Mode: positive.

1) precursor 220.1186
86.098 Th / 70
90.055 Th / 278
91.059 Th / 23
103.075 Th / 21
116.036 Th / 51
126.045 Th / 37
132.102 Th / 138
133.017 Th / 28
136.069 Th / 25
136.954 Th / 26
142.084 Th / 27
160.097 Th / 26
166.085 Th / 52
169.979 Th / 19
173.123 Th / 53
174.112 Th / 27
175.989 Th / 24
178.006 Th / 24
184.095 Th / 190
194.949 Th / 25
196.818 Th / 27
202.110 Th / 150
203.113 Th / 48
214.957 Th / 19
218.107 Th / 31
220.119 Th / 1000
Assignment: [M+H]+ of C9H17NO5; best candidate, uncertain: pantothenic acid, CC(C)(CO)C(O)C(=O)NCCC(=O)O. tR 0.7 min.

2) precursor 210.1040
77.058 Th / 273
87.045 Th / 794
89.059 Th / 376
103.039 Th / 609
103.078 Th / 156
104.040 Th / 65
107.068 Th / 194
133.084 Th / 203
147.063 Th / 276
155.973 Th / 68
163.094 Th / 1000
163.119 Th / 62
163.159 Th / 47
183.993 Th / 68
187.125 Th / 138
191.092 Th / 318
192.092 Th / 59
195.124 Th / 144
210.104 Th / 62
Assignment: No confident formula. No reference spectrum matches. tR 0.8 min.

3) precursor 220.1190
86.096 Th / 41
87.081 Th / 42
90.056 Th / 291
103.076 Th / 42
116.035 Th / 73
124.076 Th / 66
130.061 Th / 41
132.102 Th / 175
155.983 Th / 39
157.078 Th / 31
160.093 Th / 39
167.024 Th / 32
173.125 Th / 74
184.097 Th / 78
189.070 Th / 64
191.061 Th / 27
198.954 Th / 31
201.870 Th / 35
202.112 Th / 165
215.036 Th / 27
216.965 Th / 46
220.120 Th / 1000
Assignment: [M+H]+ of C9H17NO5; best candidate, uncertain: pantothenic acid, CC(C)(CO)C(O)C(=O)NCCC(=O)O. This scan alone may not settle the call. tR 0.7 min.
Structure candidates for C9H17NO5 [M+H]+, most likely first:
  pantothenic acid, CC(C)(CO)C(O)C(=O)NCCC(=O)O (52%)
  none of these (48%)
Fragment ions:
  86.096 C5H12N+ (C4H6O5 lost)
  87.081 C5H11O+ (C4H7NO4 lost)
  90.056 C3H8NO2+ (C6H10O3 lost)
  103.076 C5H11O2+ (C4H7NO3 lost)
  116.035 C4H6NO3+ (C5H12O2 lost)
  124.076 C7H10NO+ (C2H8O4 lost)
  132.102 C6H14NO2+ (C3H4O3 lost)
  184.097 C9H14NO3+ (2 H2O lost)
  220.120 precursor

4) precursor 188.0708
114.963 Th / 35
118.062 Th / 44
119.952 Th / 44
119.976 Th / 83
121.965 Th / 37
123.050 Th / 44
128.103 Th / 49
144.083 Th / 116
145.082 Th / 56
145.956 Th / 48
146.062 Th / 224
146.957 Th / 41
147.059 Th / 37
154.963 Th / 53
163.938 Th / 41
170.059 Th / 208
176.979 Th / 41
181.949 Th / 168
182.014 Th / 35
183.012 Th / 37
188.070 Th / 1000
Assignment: Composition C11H10NO2+; not identified further. tR 1.2 min.

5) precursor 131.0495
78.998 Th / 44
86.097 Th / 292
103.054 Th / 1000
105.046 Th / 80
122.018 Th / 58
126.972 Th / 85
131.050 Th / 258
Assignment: Losses from the precursor: CO to 103.054. By mass alone: 103.054 C8H7+. No confident formula. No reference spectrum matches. tR 0.6 min.

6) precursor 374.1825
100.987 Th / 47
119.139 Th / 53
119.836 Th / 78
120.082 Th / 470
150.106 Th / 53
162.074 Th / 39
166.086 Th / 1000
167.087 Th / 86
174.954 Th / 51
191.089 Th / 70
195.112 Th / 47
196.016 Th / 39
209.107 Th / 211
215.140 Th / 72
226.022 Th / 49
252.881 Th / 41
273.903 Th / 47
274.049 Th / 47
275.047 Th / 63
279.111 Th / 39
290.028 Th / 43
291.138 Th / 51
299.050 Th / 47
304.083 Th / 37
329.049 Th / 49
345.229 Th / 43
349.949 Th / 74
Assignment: Tentative composition C17H28NO8+. This scan alone may not settle the call. tR 0.7 min.
Fragment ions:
  100.987 C3HO4+
  166.086 C9H12NO2+

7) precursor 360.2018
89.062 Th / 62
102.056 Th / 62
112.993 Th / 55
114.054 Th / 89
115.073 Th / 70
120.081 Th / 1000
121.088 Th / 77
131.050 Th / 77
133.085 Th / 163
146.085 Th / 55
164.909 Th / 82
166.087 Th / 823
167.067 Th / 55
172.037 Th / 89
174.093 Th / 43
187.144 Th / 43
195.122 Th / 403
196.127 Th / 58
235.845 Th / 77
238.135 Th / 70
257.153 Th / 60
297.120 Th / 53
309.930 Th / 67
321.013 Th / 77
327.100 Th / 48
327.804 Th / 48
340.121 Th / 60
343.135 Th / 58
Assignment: Tentative formulas, best first: C17H30NO7+ (score 0.56, explains 47%). If C17H30NO7+: peaks explained: 195.122 C8H19O5+, 166.087 C9H12NO2+, 131.050 C9H7O+. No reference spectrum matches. tR 0.7 min.

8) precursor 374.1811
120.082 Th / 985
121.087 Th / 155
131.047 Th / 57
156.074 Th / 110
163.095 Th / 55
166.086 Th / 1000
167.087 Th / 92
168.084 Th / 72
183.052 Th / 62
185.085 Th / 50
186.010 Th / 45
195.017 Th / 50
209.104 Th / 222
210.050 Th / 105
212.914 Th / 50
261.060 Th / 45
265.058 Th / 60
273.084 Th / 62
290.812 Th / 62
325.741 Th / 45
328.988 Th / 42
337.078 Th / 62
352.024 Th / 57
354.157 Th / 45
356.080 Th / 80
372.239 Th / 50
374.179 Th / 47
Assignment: Tentative composition C17H28NO8+. This scan alone may not settle the call. tR 0.7 min.
Fragment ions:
  120.082 C8H10N+
  166.086 C9H12NO2+
  261.060 C10H13O8+ (C7H15N lost)
  374.179 precursor

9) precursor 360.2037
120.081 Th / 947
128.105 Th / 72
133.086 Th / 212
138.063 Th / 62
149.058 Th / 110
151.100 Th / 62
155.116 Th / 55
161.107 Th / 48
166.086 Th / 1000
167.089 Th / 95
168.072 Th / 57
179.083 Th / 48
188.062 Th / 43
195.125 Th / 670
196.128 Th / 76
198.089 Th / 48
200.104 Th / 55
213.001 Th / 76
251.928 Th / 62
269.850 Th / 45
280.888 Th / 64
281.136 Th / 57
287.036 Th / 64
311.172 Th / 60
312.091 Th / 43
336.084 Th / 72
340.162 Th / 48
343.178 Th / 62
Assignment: By mass alone: 133.086 C6H13O3+, 120.081 C8H10N+. Tentative formulas, best first: C16H31N3O4P+ (score 0.16, explains 50%). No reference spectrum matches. tR 0.7 min.

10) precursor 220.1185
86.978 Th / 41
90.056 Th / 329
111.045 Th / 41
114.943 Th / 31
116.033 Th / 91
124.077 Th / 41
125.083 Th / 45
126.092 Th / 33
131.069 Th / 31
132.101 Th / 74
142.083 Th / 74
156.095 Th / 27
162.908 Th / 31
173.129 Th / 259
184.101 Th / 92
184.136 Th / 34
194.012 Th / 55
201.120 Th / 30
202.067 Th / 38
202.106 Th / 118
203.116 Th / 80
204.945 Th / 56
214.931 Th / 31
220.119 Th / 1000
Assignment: C9H18NO5+; most likely C9H17NO5 as [M+H]+. No structure assigned. tR 0.7 min.

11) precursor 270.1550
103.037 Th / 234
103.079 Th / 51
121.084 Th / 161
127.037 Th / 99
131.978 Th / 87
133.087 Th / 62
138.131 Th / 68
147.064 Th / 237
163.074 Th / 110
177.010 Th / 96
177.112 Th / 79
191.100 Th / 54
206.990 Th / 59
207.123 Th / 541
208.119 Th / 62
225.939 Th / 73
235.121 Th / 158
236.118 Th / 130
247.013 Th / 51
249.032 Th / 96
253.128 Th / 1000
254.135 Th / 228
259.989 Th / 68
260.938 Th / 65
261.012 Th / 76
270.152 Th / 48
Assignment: Tentative composition C10H24NO7+. tR 1.4 min.
Fragment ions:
  177.112 C8H17O4+ (C2H7NO3 lost)
  207.123 C9H19O5+ (CH5NO2 lost)
  208.119 C8H18NO5+ (C2H6O2 lost)
  253.128 C10H21O7+ (NH3 lost)
  270.152 precursor

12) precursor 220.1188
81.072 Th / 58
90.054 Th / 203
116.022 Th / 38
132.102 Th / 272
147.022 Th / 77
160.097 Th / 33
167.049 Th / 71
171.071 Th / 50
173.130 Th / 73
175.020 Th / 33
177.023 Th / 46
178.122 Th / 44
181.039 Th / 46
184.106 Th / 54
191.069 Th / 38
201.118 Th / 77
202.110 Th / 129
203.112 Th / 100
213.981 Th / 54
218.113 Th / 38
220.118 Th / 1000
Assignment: Composition C9H18NO5+; not identified further. This scan alone may not settle the call. tR 0.7 min.

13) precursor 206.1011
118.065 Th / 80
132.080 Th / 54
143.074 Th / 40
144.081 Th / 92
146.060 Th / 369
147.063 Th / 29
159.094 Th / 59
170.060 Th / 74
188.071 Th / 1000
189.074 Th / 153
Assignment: By mass alone: 144.081 C10H10N+, 118.065 C8H8N+. No confident formula. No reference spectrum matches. tR 1.2 min.

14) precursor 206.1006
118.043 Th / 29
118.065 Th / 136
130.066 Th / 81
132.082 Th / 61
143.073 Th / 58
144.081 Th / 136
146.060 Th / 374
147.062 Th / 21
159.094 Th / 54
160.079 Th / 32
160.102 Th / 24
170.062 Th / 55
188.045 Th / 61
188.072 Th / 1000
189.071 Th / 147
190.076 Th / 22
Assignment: By mass alone: 144.081 C10H10N+, 130.066 C9H8N+, 118.065 C8H8N+. No confident formula. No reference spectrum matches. tR 1.2 min.

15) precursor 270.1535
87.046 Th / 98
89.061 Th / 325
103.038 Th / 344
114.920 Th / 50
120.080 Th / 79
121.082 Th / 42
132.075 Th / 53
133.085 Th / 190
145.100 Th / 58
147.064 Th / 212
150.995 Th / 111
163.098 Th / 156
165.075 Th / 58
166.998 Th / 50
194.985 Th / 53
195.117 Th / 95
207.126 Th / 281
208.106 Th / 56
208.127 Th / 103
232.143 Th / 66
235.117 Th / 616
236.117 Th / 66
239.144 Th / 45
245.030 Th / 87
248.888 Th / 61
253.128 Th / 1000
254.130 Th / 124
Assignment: Losses from the precursor: NH3 to 253.128, H2O + NH3 to 235.117. No confident formula. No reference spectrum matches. tR 1.4 min.

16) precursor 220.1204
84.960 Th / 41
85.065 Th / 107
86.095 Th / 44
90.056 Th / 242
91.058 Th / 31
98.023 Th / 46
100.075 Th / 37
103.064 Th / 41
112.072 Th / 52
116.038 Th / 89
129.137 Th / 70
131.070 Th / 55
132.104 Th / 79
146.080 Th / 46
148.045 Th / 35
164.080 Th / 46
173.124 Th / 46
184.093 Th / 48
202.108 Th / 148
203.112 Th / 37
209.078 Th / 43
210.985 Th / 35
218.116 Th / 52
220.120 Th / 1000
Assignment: Tentative composition C10H14N5O+. This scan alone may not settle the call. tR 0.8 min.

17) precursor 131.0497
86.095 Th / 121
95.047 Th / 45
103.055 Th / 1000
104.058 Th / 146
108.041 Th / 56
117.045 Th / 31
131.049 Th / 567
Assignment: Losses from the precursor: CO to 103.055. By mass alone: 103.055 C8H7+. No confident formula. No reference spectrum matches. tR 0.6 min.

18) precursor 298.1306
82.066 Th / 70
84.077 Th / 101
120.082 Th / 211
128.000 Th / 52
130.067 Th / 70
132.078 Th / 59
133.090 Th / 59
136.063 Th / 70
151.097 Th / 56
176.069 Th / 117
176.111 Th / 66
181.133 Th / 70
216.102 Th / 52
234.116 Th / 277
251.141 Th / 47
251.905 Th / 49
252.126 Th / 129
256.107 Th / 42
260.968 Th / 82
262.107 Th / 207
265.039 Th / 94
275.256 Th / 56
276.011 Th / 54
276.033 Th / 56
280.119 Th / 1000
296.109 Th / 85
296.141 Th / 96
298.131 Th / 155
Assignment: Losses from the precursor: CH2O2 to 252.126, CH2O2 + H2O to 234.116. By mass alone: 151.097 C6H15O4+. No confident formula. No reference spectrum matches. tR 0.7 min.

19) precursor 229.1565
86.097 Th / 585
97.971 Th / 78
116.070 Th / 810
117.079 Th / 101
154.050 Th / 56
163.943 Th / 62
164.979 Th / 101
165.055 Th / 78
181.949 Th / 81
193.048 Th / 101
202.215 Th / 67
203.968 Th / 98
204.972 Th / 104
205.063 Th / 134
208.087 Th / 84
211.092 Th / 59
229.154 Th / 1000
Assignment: No confident formula. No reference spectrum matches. tR 1.7 min.

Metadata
Organism: Homo sapiens
Mass spectrometer: maXis impact HD
Sample: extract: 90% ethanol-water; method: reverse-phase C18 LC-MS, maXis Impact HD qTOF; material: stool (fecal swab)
Title: American Gut Phase 1 - Metabolomics
